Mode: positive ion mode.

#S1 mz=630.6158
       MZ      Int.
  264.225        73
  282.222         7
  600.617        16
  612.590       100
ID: Ion formula C42H80NO2+; adduct and structure open. This scan alone may not settle the call. Some main peaks are unassigned, so the spectrum may be mixed. It comes off at 63.6 min.

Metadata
Species: Mus musculus
MS platform: LTQ Orbitrap Velos
Sample metadata: strain: C57BL/6J; extract: MPLEx chloroform/methanol, lipid phase; material: brain cortex; time: 1 days; method: LC-MS/MS lipidomics, positive mode, C18 150 mm; treatment: mock (PBS)
Dataset: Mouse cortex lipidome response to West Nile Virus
